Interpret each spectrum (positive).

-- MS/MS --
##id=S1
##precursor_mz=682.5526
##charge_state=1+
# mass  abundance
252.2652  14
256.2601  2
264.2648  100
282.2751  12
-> Likely inorganic or metal-containing ion. A better scan would help confirm this. Elutes at 52.5 min.

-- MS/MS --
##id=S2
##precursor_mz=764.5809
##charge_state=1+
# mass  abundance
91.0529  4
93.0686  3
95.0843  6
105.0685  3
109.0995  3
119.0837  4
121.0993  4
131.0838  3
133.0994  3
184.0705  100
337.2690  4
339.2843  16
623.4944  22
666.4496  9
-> Best ion formula, uncertain: C41H83NO9P+. A better scan would help confirm this. Elutes at 52.5 min.

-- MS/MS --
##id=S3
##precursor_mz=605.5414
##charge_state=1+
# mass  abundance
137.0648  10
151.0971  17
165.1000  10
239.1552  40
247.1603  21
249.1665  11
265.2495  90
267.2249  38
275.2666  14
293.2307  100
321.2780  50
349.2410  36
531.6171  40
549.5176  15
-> Best ion formula, uncertain: C39H71O4+. The selected precursor is its M+2 isotope peak. Elutes at 52.6 min.

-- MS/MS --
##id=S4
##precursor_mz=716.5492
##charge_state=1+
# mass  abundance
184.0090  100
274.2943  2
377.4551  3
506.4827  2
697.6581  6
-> Best ion formula, uncertain: C38H78NNaO7P+. The selected precursor is its M+2 isotope peak. Elutes at 53.1 min.

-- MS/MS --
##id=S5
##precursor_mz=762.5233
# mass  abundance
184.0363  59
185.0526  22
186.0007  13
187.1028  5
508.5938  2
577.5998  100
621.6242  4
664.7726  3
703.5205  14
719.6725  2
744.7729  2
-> Best ion formula, uncertain: C40H77NO10P+. A better scan would help confirm this. Elutes at 53.3 min.

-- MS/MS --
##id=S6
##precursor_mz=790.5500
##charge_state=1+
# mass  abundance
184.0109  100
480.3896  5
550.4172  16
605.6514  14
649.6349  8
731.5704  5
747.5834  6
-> Best ion formula, uncertain: C42H79NO10P+. The selected precursor is its M+2 isotope peak. Elutes at 54.5 min.

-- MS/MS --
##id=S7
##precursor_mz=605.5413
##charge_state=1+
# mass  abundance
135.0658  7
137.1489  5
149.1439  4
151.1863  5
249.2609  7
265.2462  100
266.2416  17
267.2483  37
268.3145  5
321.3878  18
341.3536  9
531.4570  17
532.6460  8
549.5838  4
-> Best ion formula, uncertain: C39H71O4+. The selected precursor is its M+2 isotope peak. Elutes at 54.7 min.

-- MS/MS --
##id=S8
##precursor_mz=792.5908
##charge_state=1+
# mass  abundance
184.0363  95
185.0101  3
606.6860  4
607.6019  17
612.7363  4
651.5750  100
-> Best ion formula, uncertain: C46H83NO7P+. Elutes at 54.8 min.
Peak assignments: 607.6019 = C40H79O3+ | 184.0363 = C4H11NO5P+

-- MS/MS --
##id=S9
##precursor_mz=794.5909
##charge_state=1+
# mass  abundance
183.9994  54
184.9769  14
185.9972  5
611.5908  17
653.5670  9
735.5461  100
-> Best ion formula, uncertain: C42H85NO10P+. Elutes at 54.9 min.

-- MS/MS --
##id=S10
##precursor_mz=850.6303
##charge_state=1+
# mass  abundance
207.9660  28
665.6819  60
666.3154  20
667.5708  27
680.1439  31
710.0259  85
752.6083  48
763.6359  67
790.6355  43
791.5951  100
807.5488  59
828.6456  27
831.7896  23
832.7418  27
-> Best ion formula, uncertain: C49H89NO8P+. A better scan would help confirm this. Elutes at 55.0 min.

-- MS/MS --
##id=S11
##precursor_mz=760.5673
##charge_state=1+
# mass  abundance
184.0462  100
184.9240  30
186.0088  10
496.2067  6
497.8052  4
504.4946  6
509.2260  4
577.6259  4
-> Best ion formula, uncertain: C42H81NO8P+. The selected precursor is its M+2 isotope peak. Elutes at 55.0 min.

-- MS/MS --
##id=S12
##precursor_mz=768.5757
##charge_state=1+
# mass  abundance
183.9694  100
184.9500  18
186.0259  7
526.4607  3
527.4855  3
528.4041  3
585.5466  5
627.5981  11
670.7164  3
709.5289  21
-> Best ion formula, uncertain: C40H83NO10P+. Much of the strong signal is not assigned to this ion. Elutes at 55.3 min.

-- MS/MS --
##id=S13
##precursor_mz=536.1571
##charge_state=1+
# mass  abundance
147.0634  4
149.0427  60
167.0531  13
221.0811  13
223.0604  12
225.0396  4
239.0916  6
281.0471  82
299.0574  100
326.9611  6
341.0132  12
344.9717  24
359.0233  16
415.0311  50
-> Likely siloxane background ion. Elutes at 55.6 min.

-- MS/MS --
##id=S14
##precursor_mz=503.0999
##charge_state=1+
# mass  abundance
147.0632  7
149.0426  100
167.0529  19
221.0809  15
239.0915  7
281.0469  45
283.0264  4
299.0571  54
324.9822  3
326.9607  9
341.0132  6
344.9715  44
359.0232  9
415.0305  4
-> Likely siloxane background ion. Elutes at 55.7 min.

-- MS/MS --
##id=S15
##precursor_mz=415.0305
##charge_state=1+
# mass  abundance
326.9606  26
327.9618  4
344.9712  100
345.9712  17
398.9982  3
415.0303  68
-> Likely inorganic or metal-containing ion. Elutes at 55.7 min.

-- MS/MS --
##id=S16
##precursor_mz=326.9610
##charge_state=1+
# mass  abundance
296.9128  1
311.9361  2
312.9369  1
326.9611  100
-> Likely inorganic or metal-containing ion. A better scan would help confirm this. Elutes at 55.8 min.

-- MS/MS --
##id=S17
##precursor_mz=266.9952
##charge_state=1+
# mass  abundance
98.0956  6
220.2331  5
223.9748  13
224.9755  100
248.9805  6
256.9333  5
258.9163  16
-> Likely inorganic or metal-containing ion. Elutes at 55.8 min.

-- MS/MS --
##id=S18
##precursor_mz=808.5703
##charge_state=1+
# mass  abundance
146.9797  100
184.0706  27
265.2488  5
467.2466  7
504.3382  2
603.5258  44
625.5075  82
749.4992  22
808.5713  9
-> Best ion formula, uncertain: C42H83NO11P+. This spectrum alone may not be enough to confirm it. Elutes at 56.3 min.
Structure candidates for C42H82NO11P [M+H]+, most likely first: CCCCCCCCCCCCCCCC(=O)OCC(COP(=O)([O-])OCC[N+](C)(C)C)OC(=O)CCCCCCCC1OOC(CCCCCCCC)O1 (0.18) | none of these (0.82)
Peak assignments: 808.5713 = C42H83NO11P+ precursor | 749.4992 = C39H74O11P+ loss of C3H9N | 146.9797 = C3HNO6+•

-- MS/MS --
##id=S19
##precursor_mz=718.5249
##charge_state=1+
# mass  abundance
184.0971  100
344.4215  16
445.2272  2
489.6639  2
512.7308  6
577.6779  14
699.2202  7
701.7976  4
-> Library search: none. Ranked ion formulas (unconfirmed): C42H72NO8+ (score 0.09, explains 34%). Elutes at 56.4 min.

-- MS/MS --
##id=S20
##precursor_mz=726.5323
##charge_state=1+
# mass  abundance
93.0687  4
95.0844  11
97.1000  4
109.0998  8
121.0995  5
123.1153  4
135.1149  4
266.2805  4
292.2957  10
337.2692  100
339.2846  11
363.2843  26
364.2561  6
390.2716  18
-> Best ion formula, uncertain: C39H76NNaO7P+. The selected precursor is its M+2 isotope peak. Elutes at 56.7 min.

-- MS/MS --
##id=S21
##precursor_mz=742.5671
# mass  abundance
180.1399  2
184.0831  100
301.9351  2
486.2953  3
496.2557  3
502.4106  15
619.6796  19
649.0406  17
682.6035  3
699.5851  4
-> Best ion formula, uncertain: C42H79NO7P+. The selected precursor is its M+2 isotope peak. Elutes at 56.8 min.

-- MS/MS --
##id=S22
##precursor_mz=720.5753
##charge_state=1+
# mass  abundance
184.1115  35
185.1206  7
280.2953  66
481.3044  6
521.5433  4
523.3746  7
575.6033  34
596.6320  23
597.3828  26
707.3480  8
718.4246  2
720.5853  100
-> Best ion formula, uncertain: C43H78NO7+. A better scan would help confirm this. Elutes at 57.3 min.

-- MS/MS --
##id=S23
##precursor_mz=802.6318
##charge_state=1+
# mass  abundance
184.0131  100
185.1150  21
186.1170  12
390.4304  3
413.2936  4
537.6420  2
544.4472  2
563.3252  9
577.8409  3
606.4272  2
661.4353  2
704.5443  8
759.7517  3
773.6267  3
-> Composition C45H89NO8P+; not identified further. A better scan would help confirm this. Elutes at 57.5 min.

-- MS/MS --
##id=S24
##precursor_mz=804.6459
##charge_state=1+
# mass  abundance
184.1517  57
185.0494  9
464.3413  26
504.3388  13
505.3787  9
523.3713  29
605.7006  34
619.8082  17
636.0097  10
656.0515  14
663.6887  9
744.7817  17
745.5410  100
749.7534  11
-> Composition C45H91NO8P+; not identified further. A better scan would help confirm this. Much of the strong signal is not assigned to this ion. Elutes at 57.8 min.

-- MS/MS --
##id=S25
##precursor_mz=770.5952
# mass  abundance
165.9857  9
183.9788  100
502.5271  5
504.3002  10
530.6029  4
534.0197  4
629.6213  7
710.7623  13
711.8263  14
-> Best ion formula, uncertain: C42H84NNaO7P+. The selected precursor is its M+2 isotope peak. Elutes at 58.5 min.

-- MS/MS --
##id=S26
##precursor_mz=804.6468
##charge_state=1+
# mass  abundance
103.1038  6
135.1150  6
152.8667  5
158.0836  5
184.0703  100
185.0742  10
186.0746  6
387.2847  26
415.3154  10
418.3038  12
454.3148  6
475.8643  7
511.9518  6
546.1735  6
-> Best ion formula, uncertain: C45H91NO8P+. Elutes at 58.8 min.

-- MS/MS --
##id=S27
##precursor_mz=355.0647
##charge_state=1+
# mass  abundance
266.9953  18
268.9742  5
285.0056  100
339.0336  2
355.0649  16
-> Likely siloxane background ion. Elutes at 58.9 min.

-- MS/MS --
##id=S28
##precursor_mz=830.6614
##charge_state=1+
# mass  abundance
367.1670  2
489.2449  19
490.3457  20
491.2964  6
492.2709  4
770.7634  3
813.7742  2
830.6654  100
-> Composition C47H93NO8P+; not identified further. A better scan would help confirm this. Elutes at 59.3 min.

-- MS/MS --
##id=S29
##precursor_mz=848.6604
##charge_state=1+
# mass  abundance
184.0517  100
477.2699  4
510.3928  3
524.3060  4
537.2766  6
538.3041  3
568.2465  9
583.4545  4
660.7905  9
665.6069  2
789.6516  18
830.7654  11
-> Tentatively the lipid HexCer 42:2;O3 (C48H91NO9, [M+Na]+). A better scan would help confirm this. Elutes at 59.4 min.
Peak assignments: 789.6516 = C48H87NO7+• | 184.0517 = C12H8O2+•

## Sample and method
Organism or sample type: Homo sapiens
Mass spectrometer: LTQ Orbitrap Velos
Strain: Calu-3
Material: cultured lung cells, lipid extract
Treatment: mock infection
Extract: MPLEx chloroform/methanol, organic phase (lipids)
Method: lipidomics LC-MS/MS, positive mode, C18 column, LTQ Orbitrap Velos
Time: 12 h
Dataset: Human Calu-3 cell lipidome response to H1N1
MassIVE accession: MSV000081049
